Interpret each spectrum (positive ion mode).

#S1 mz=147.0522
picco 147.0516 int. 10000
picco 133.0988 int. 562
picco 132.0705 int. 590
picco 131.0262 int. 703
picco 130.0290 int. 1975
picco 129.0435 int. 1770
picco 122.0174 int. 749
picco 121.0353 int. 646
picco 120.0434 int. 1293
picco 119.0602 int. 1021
Best ion formula, uncertain: C6H8N2NaO+. A better scan would help confirm this. Observed at 82 s.

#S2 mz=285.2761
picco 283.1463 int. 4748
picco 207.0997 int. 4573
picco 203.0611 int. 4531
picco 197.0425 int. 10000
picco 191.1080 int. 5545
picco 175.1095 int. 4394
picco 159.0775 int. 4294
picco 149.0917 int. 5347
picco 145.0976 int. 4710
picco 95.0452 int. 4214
No confident match or formula. Observed at 151 s.

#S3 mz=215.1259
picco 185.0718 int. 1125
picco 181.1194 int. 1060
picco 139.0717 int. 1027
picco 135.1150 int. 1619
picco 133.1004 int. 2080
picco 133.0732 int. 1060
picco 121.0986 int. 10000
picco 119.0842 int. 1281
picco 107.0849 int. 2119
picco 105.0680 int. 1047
Small ions: 107.0849 C8H11+. Observed at 156 s.

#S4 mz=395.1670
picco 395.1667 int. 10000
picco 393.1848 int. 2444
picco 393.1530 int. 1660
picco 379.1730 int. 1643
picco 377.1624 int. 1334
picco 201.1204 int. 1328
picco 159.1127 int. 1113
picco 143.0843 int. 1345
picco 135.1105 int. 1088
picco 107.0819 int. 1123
Best ion formula, uncertain: C18H28NaO8+. Observed at 194 s.

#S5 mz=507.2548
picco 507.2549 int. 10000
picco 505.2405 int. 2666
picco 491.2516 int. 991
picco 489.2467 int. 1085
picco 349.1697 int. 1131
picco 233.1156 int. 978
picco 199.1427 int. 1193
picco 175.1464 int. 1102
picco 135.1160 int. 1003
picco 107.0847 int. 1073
Best ion formula, uncertain: C25H40NaO9+. A better scan would help confirm this. Observed at 222 s.

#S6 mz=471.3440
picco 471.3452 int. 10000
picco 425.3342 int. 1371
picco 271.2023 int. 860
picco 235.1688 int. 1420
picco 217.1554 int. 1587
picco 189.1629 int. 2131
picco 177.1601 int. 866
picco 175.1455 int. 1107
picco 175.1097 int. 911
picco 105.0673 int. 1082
Composition C30H47O4+; not identified further. A better scan would help confirm this. Observed at 368 s.

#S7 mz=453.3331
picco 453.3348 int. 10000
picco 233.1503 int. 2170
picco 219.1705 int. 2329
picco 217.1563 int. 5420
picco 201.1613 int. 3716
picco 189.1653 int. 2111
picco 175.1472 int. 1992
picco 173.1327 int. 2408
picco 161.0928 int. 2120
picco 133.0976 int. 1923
Composition C30H45O3+; not identified further. A better scan would help confirm this. Much of the strong signal is not assigned to this ion. Observed at 416 s.

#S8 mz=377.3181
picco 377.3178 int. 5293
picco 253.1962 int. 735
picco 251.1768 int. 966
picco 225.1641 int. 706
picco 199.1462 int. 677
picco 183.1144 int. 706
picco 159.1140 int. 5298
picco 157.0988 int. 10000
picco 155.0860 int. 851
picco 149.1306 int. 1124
Best ion formula, uncertain: C28H41+. A better scan would help confirm this. Much of the strong signal is not assigned to this ion. Observed at 483 s.

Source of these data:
Source: Atta texana
Acquired on: maXis
Extract: dichloromethane-methanol (2:1)
Material: fungus garden
Method: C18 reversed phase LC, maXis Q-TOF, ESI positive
Setting: fungus garden layer D
Data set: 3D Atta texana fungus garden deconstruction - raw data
Keywords: Atta texana, Fungus-growing Atta texana
